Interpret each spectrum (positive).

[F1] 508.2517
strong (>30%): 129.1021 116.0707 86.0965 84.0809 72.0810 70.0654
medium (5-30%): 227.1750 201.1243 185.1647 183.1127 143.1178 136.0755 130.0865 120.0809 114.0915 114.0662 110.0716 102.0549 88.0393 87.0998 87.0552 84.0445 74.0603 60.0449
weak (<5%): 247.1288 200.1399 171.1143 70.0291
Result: Low-mass fragments fit 130.0865 C6H12NO2+, 120.0809 C8H10N+, 116.0707 C5H10NO2+, 102.0549 C4H8NO2+, 88.0393 C3H6NO2+, 87.0552 C3H7N2O+, 86.0965 C5H12N+, 84.0809 C5H10N+, 84.0445 C4H6NO+, 74.0603 C3H8NO+, 72.0810 C4H10N+, 70.0654 C4H8N+, 60.0449 C2H6NO+. Observed at 126 s.

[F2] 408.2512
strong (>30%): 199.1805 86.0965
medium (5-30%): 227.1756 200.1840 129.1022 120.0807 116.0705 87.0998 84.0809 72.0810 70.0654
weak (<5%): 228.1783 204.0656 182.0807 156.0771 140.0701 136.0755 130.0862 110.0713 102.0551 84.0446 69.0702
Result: [M+H]+ of C21H33N3O5; a weak lead is Leu-Ile-Tyr, CCC(C)C(NC(=O)C(N)CC(C)C)C(=O)NC(Cc1ccc(O)cc1)C(=O)O or something close to it. Likely class: Polypeptides. Observed at 127 s.
Possible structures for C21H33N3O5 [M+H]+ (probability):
- Leu-Ile-Tyr, CCC(C)C(NC(=O)C(N)CC(C)C)C(=O)NC(Cc1ccc(O)cc1)C(=O)O: 0.05
- Leu-Leu-Tyr, CC(C)CC(N)C(=O)NC(CC(C)C)C(=O)NC(Cc1ccc(O)cc1)C(=O)O: 0.05
- Ile-Ile-Tyr, CCC(C)C(N)C(=O)NC(C(=O)NC(Cc1ccc(O)cc1)C(=O)O)C(C)CC: 0.03
- Ile-Leu-Tyr, CCC(C)C(N)C(=O)NC(CC(C)C)C(=O)NC(Cc1ccc(O)cc1)C(=O)O: 0.03
- none of these: 0.84
Assigned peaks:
- 70.0654 C4H8N+
- 72.0810 C4H10N+
- 84.0809 C5H10N+
- 86.0965 C5H12N+
- 116.0705 C5H10NO2+
- 120.0807 C8H10N+
- 129.1022 C6H13N2O+
- 136.0755 C8H10NO+
- 199.1805 C11H23N2O+
- 227.1756 C12H23N2O2+ loss of C9H11NO3

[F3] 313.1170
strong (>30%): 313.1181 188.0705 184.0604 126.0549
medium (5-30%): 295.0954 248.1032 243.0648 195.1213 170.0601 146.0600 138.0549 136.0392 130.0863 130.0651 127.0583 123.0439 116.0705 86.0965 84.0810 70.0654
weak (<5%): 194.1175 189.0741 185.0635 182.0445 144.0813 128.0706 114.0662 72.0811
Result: [M+H]+ of C17H16N2O4; best candidate, uncertain: Calipyridone C, Cc1cc(O)cc(=O)n1C(Cc1c[nH]c2ccccc12)C(=O)O. Observed at 135 s.
Possible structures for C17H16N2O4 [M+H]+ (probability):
- Calipyridone C, Cc1cc(O)cc(=O)n1C(Cc1c[nH]c2ccccc12)C(=O)O: 0.50
- 2-(2,6-dihydroxyanilino)-3-(1H-indol-3-yl)propanoic acid, O=C(O)C(Cc1c[nH]c2ccccc12)Nc1c(O)cccc1O: 0.03
- none of these: 0.47
Assigned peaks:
- 70.0654 C4H8N+
- 72.0811 C4H10N+
- 84.0810 C5H10N+
- 116.0705 C5H10NO2+ loss of C12H7NO2
- 123.0439 C7H7O2+ loss of C10H10N2O2
- 126.0549 C6H8NO2+ loss of C11H9NO2
- 130.0651 C9H8N+ loss of C8H9NO4
- 136.0392 C7H6NO2+ loss of C10H11NO2
- 138.0549 C7H8NO2+ loss of C10H9NO2
- 144.0813 C10H10N+ loss of C7H7NO4
- 146.0600 C9H8NO+ loss of C8H9NO3
- 170.0601 C11H8NO+ loss of C6H9NO3
- 184.0604 C8H10NO4+ loss of C9H7N
- 188.0705 C11H10NO2+ loss of C6H7NO2
- 243.0648 C14H11O4+ loss of C3H6N2
- 313.1181 C17H17N2O4+ (precursor)

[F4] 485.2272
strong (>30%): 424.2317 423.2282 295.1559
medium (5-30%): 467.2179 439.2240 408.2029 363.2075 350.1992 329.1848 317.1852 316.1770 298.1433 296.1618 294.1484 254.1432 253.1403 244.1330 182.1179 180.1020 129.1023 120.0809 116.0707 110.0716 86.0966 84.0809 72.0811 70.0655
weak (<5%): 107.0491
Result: Tentative composition C26H33N2O7+. Observed at 132 s.
Assigned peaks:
- 70.0655 C4H8N+
- 72.0811 C4H10N+
- 84.0809 C5H10N+
- 86.0966 C5H12N+
- 107.0491 C7H7O+
- 116.0707 C5H10NO2+
- 120.0809 C8H10N+
- 129.1023 C6H13N2O+
- 180.1020 C10H14NO2+
- 182.1179 C10H16NO2+
- 244.1330 C15H18NO2+
- 253.1403 C9H21N2O6+
- 294.1484 C19H20NO2+ loss of C7H13NO5
- 295.1559 C16H23O5+ loss of C10H10N2O2
- 298.1433 C18H20NO3+ loss of C8H13NO4
- 316.1770 C15H26NO6+ loss of C11H7NO
- 317.1852 C18H25N2O3+ loss of C8H8O4
- 329.1848 C19H25N2O3+ loss of C7H8O4
- 363.2075 C23H27N2O2+ loss of C3H6O5
- 408.2029 C21H30NO7+ loss of C5H3N
- 423.2282 C25H31N2O4+ loss of CH2O3
- 439.2240 C25H31N2O5+ loss of CH2O2
- 467.2179 C26H31N2O6+ loss of H2O

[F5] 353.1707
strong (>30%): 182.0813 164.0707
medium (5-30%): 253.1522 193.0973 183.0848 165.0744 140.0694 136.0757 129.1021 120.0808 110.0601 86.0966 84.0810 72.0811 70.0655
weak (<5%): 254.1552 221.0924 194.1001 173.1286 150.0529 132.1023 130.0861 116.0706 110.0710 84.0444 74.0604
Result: Low-mass fragments fit 120.0808 C8H10N+, 86.0966 C5H12N+, 84.0810 C5H10N+, 72.0811 C4H10N+, 70.0655 C4H8N+. Observed at 120 s.

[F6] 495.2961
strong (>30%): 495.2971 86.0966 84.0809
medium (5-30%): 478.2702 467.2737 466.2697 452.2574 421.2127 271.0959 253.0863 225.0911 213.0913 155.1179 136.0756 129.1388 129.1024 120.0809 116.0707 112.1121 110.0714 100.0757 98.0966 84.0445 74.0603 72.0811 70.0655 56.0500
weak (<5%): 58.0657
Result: Likely formula C28H38N4O4 ([M+H]+, ion C28H39N4O4+). Observed at 120 s.
Possible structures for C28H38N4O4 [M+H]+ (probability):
- O=C1CC2NCCCNCCCCN(CCCN1)C(=O)CCc1ccc(O)c(c1)Oc1ccc2cc1 (in silico): 0.17
- none of these: 0.83
Assigned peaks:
- 56.0500 C3H6N+
- 58.0657 C3H8N+
- 70.0655 C4H8N+
- 72.0811 C4H10N+
- 74.0603 C3H8NO+
- 84.0445 C4H6NO+
- 84.0809 C5H10N+
- 86.0966 C5H12N+
- 98.0966 C6H12N+
- 100.0757 C5H10NO+
- 110.0714 C5H8N3+
- 112.1121 C7H14N+
- 116.0707 C5H10NO2+
- 120.0809 C8H10N+
- 129.1024 C6H13N2O+
- 129.1388 C7H17N2+
- 136.0756 C8H10NO+
- 155.1179 C8H15N2O+
- 213.0913 C14H13O2+
- 225.0911 C15H13O2+
- 253.0863 C16H13O3+
- 271.0959 C16H15O4+
- 421.2127 C25H29N2O4+ loss of C3H10N2
- 466.2697 C27H36N3O4+ loss of CH3N
- 478.2702 C28H36N3O4+ loss of NH3
- 495.2971 C28H39N4O4+ (precursor)

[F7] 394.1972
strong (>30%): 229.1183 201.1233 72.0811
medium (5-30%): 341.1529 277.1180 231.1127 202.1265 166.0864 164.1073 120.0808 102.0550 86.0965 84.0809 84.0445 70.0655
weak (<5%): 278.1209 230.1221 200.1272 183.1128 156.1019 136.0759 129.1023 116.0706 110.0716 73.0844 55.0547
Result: [M+H]+ of C19H27N3O6; a weak lead is Val-Glu-Phe, CC(C)C(N)C(=O)NC(CCC(=O)O)C(=O)NC(Cc1ccccc1)C(=O)O or something close to it. Likely class: Carboxylic acids and derivatives. Observed at 126 s.
Possible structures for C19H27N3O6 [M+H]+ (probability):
- Val-Glu-Phe, CC(C)C(N)C(=O)NC(CCC(=O)O)C(=O)NC(Cc1ccccc1)C(=O)O: 0.70
- none of these: 0.30
Assigned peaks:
- 70.0655 C4H8N+
- 72.0811 C4H10N+
- 84.0445 C4H6NO+
- 84.0809 C5H10N+
- 86.0965 C5H12N+
- 102.0550 C4H8NO2+
- 116.0706 C5H10NO2+
- 120.0808 C8H10N+
- 164.1073 C10H14NO+
- 166.0864 C9H12NO2+
- 183.1128 C9H15N2O2+
- 201.1233 C9H17N2O3+ loss of C10H11NO3
- 229.1183 C10H17N2O4+ loss of C9H11NO2
- 231.1127 C13H15N2O2+ loss of C6H13NO4
- 277.1180 C14H17N2O4+ loss of C5H11NO2

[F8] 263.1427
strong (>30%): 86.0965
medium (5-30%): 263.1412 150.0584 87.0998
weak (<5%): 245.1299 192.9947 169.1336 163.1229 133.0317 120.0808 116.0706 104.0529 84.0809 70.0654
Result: Likely formula C11H22N2O3S ([M+H]+, ion C11H23N2O3S+). Observed at 128 s.
Possible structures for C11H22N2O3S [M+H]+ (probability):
- Leu-met, CSCCC(NC(=O)C(N)CC(C)C)C(=O)O: 0.17
- H-Ile-Met-OH, CCC(C)C(N)C(=O)NC(CCSC)C(=O)O: 0.07
- none of these: 0.76
Assigned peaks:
- 86.0965 C5H12N+ loss of C6H11NO3S
- 150.0584 C5H12NO2S+ loss of C6H11NO
- 263.1412 C11H23N2O3S+ (precursor)

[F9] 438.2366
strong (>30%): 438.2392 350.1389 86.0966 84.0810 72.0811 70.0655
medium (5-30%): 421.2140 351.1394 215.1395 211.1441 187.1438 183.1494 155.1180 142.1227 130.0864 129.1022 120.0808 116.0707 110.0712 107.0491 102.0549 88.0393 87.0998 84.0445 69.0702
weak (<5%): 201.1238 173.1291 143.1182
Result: [M+H]+ of C25H31N3O4; a weak lead is Lunarine, O=C1CCC23C=CC(=O)NCCCCNCCCNC(=O)C=Cc4ccc(c2c4)OC3C1 or something close to it. Observed at 135 s.
Possible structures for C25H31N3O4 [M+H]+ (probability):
- Lunarine, O=C1CCC23C=CC(=O)NCCCCNCCCNC(=O)C=Cc4ccc(c2c4)OC3C1: 0.39
- none of these: 0.61
Assigned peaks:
- 69.0702 C5H9+
- 70.0655 C4H8N+
- 72.0811 C4H10N+
- 84.0445 C4H6NO+
- 84.0810 C5H10N+
- 86.0966 C5H12N+
- 88.0393 C3H6NO2+
- 102.0549 C4H8NO2+
- 107.0491 C7H7O+
- 110.0712 C5H8N3+
- 116.0707 C5H10NO2+
- 120.0808 C8H10N+
- 129.1022 C6H13N2O+
- 130.0864 C6H12NO2+
- 142.1227 C8H16NO+
- 143.1182 C7H15N2O+
- 155.1180 C8H15N2O+
- 173.1291 C8H17N2O2+
- 183.1494 C10H19N2O+
- 187.1438 C9H19N2O2+
- 201.1238 C9H17N2O3+
- 211.1441 C11H19N2O2+
- 215.1395 C10H19N2O3+
- 350.1389 C21H20NO4+ loss of C4H12N2
- 421.2140 C25H29N2O4+ loss of NH3
- 438.2392 C25H32N3O4+ (precursor)

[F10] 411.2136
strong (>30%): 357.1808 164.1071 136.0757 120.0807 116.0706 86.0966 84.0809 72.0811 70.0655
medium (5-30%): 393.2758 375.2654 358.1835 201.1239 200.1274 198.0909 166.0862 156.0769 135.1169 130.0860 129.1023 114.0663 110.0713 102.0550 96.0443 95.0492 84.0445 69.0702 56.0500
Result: Formula candidates: C20H31N2O7+, score 0.29. Neutral losses: 3 H2O to 357.1808. Low-mass fragments fit 135.1169 C10H15+, 120.0807 C8H10N+, 116.0706 C5H10NO2+, 102.0550 C4H8NO2+, 86.0966 C5H12N+, 84.0809 C5H10N+, 84.0445 C4H6NO+, 72.0811 C4H10N+, 70.0655 C4H8N+, 69.0702 C5H9+, 56.0500 C3H6N+. Observed at 125 s.

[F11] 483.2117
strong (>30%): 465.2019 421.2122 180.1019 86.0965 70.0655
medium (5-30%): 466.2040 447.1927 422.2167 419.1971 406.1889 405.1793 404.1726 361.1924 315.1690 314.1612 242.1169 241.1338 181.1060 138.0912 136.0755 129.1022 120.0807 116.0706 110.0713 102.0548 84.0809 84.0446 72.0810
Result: Likely formula C26H30N2O7 ([M+H]+, ion C26H31N2O7+). Observed at 124 s.
Assigned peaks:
- 70.0655 C4H8N+
- 72.0810 C4H10N+
- 84.0446 C4H6NO+
- 84.0809 C5H10N+
- 86.0965 C5H12N+
- 102.0548 C4H8NO2+
- 116.0706 C5H10NO2+
- 120.0807 C8H10N+
- 129.1022 C6H13N2O+
- 136.0755 C8H10NO+
- 138.0912 C8H12NO+
- 180.1019 C10H14NO2+
- 241.1338 C15H17N2O+
- 242.1169 C15H16NO2+
- 314.1612 C15H24NO6+ loss of C11H7NO
- 315.1690 C18H23N2O3+ loss of C8H8O4
- 361.1924 C23H25N2O2+ loss of C3H6O5
- 405.1793 C24H25N2O4+ loss of C2H6O3
- 419.1971 C25H27N2O4+ loss of CH2O2 + H2O
- 421.2122 C25H29N2O4+ loss of CH2O3
- 447.1927 C26H27N2O5+ loss of 2 H2O
- 465.2019 C26H29N2O6+ loss of H2O

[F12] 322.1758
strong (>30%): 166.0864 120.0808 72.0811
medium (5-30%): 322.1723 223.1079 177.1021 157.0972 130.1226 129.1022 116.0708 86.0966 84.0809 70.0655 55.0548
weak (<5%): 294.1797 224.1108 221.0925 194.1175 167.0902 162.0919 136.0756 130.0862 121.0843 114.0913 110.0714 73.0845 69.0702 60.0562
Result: [M+H]+ of C16H23N3O4; a weak lead is Val-Gly-Phe, CC(C)C(N)C(=O)NCC(=O)NC(Cc1ccccc1)C(=O)O or something close to it. Likely class: Polypeptides. Observed at 121 s.
Possible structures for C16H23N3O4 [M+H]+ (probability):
- Val-Gly-Phe, CC(C)C(N)C(=O)NCC(=O)NC(Cc1ccccc1)C(=O)O: 0.63
- none of these: 0.37
Assigned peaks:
- 55.0548 C4H7+
- 70.0655 C4H8N+
- 72.0811 C4H10N+
- 84.0809 C5H10N+
- 86.0966 C5H12N+
- 116.0708 C5H10NO2+
- 120.0808 C8H10N+
- 129.1022 C6H13N2O+ loss of C10H11NO3
- 130.1226 C7H16NO+ loss of C9H8N2O3
- 157.0972 C7H13N2O2+ loss of C9H11NO2
- 166.0864 C9H12NO2+ loss of C7H12N2O2
- 177.1021 C10H13N2O+ loss of C6H11NO3
- 223.1079 C11H15N2O3+ loss of C5H9NO

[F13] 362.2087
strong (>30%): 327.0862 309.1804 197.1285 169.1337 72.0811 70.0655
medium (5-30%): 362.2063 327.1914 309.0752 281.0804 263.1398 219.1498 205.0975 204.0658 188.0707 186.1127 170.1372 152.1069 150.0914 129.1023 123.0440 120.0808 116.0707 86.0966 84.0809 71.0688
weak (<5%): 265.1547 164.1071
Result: Likely formula C16H31N3O4S ([M+H]+, ion C16H32N3O4S+). A better scan would help confirm this. Observed at 132 s.
Possible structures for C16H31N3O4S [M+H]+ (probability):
- Met-Ile-Val, CCC(C)C(NC(=O)C(N)CCSC)C(=O)NC(C(=O)O)C(C)C: 0.08
- Met-Leu-Val, CSCCC(N)C(=O)NC(CC(C)C)C(=O)NC(C(=O)O)C(C)C: 0.07
- none of these: 0.85
Assigned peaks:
- 70.0655 C4H8N+
- 72.0811 C4H10N+
- 84.0809 C5H10N+
- 86.0966 C5H12N+
- 116.0707 C5H10NO2+
- 120.0808 C8H10N+
- 123.0440 C7H7O2+
- 129.1023 C6H13N2O+
- 150.0914 C9H12NO+
- 152.1069 C9H14NO+
- 164.1071 C10H14NO+ loss of C6H18N2O3S
- 169.1337 C9H17N2O+ loss of C7H15NO3S
- 186.1127 C9H16NO3+ loss of C7H16N2OS
- 188.0707 C11H10NO2+ loss of C5H22N2O2S
- 197.1285 C10H17N2O2+ loss of C6H15NO2S
- 219.1498 C13H19N2O+ loss of C3H13NO3S
- 265.1547 C14H21N2O3+ loss of C2H11NOS

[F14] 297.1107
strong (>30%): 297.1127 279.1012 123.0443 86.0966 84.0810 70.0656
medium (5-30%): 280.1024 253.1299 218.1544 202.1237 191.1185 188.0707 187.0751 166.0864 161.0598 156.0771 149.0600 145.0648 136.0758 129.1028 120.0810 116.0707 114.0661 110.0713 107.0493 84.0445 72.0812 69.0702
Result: Formula candidates: C13H18ClN4O2+, score 0.26. Neutral losses: H2O to 279.1012. Low-mass fragments fit 129.1028 C6H13N2O+, 123.0443 C7H7O2+, 120.0810 C8H10N+, 116.0707 C5H10NO2+, 107.0493 C7H7O+, 86.0966 C5H12N+, 84.0810 C5H10N+, 84.0445 C4H6NO+, 72.0812 C4H10N+, 70.0656 C4H8N+, 69.0702 C5H9+. Observed at 132 s.

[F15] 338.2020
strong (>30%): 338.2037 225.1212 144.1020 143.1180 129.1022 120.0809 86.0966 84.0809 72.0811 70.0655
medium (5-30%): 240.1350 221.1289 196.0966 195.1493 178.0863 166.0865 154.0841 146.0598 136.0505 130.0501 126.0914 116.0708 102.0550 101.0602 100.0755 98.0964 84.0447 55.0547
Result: Low-mass fragments fit 130.0501 C5H8NO3+, 120.0809 C8H10N+, 116.0708 C5H10NO2+, 102.0550 C4H8NO2+, 101.0602 C5H9O2+, 98.0964 C6H12N+, 86.0966 C5H12N+, 84.0809 C5H10N+, 84.0447 C4H6NO+, 72.0811 C4H10N+, 70.0655 C4H8N+, 55.0547 C4H7+. Observed at 132 s.

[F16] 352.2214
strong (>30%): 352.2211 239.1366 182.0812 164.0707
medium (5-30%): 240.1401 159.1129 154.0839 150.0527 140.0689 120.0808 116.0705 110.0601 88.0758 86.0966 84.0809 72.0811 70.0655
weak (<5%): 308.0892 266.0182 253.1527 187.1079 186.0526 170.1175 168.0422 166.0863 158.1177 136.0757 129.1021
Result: Tentative composition C16H31N3NaO4+. A better scan would help confirm this. Observed at 126 s.
Assigned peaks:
- 70.0655 C4H8N+
- 72.0811 C4H10N+
- 84.0809 C5H10N+
- 86.0966 C5H12N+
- 88.0758 C4H10NO+
- 110.0601 C6H8NO+
- 116.0705 C5H10NO2+
- 120.0808 C8H10N+
- 129.1021 C6H13N2O+
- 136.0757 C8H10NO+
- 140.0689 C5H11NNaO2+
- 150.0527 C6H9NNaO2+
- 154.0839 C6H13NNaO2+ loss of C10H18N2O2
- 158.1177 C8H16NO2+ loss of C8H15N2NaO2
- 159.1129 C7H15N2O2+ loss of C9H16NNaO2
- 164.0707 C9H10NO2+ loss of C7H21N2NaO2
- 166.0863 C9H12NO2+ loss of C7H19N2NaO2
- 170.1175 C9H16NO2+ loss of C7H15N2NaO2
- 182.0812 C9H12NO3+ loss of C7H19N2NaO
- 187.1079 C8H15N2O3+ loss of C8H16NNaO
- 239.1366 C10H20N2NaO3+ loss of C6H11NO
- 253.1527 C11H22N2NaO3+ loss of C5H9NO
- 352.2211 C16H31N3NaO4+ (precursor)

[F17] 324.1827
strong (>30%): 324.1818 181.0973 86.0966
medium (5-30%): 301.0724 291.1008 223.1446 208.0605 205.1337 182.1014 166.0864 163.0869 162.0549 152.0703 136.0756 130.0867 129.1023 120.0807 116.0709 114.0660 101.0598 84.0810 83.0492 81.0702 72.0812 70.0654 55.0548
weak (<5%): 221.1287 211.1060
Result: Formula candidates: C16H27N3O2P+, score 0.10. Low-mass fragments fit 130.0867 C6H12NO2+, 120.0807 C8H10N+, 116.0709 C5H10NO2+, 114.0660 C4H8N3O+, 86.0966 C5H12N+, 84.0810 C5H10N+, 81.0702 C6H9+, 72.0812 C4H10N+, 70.0654 C4H8N+, 55.0548 C4H7+. Observed at 129 s.

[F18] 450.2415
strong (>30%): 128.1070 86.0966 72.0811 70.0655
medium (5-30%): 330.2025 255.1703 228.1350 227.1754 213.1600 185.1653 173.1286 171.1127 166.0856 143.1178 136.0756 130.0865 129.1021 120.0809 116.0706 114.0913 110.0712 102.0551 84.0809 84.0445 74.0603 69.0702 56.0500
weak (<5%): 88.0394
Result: Formula candidates: C23H36N3O4S+, score 0.19. Low-mass fragments fit 130.0865 C6H12NO2+, 120.0809 C8H10N+, 116.0706 C5H10NO2+, 102.0551 C4H8NO2+, 86.0966 C5H12N+, 84.0809 C5H10N+, 84.0445 C4H6NO+, 74.0603 C3H8NO+, 72.0811 C4H10N+, 70.0655 C4H8N+, 69.0702 C5H9+, 56.0500 C3H6N+. Observed at 125 s.

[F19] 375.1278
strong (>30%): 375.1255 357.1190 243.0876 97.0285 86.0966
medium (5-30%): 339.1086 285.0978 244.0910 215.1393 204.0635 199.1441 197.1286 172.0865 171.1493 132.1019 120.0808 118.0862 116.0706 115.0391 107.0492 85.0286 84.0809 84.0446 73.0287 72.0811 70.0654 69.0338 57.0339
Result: Formula candidates: C15H20N4NaO6+, score 0.13. Neutral losses: H2O to 357.1190, 2 H2O to 339.1086. Low-mass fragments fit 172.0865 C10H10N3+, 120.0808 C8H10N+, 118.0862 C5H12NO2+, 116.0706 C5H10NO2+, 115.0391 C5H7O3+, 86.0966 C5H12N+, 85.0286 C4H5O2+, 84.0809 C5H10N+, 84.0446 C4H6NO+, 73.0287 C3H5O2+, 72.0811 C4H10N+, 70.0654 C4H8N+, 69.0338 C4H5O+, 57.0339 C3H5O+. Observed at 127 s.

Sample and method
Organism: Mus musculus
Acquired on: Q Exactive
Study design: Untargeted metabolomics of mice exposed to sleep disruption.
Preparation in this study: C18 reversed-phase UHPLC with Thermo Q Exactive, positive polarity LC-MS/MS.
Treatment: sleep disruption (group not specified)
Strain: C57BL/6N
Method: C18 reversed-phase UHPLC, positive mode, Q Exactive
Dataset: ONR MouseStudy
Tags: Sleep disruption
